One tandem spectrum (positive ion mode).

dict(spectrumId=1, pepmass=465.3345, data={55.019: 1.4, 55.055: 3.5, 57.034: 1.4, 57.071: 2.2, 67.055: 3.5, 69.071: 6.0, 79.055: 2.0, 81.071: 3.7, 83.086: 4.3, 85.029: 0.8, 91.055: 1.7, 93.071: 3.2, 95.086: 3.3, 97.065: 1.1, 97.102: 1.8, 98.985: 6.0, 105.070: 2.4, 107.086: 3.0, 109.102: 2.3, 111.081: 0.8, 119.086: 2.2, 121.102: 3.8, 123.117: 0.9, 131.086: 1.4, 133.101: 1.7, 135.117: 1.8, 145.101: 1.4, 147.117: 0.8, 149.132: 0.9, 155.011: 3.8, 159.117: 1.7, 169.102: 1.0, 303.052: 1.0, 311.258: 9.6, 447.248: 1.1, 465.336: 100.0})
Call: Small ions: 169.102 C13H13+, 159.117 C12H15+, 149.132 C11H17+, 147.117 C11H15+, 145.101 C11H13+, 135.117 C10H15+, 133.101 C10H13+, 131.086 C10H11+, 123.117 C9H15+, 121.102 C9H13+, 119.086 C9H11+, 111.081 C7H11O+, 109.102 C8H13+, 107.086 C8H11+, 105.070 C8H9+, 97.102 C7H13+, 97.065 C6H9O+, 95.086 C7H11+, 85.029 C4H5O2+, 83.086 C6H11+, 79.055 C6H7+. Formula: undetermined. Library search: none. CE 27.5.

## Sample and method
Study organism: Ilex latifolia
Instrument: Q Exactive
Study: Reference metabolome of Ilex latifolia, several tissues, redundant spectra removed
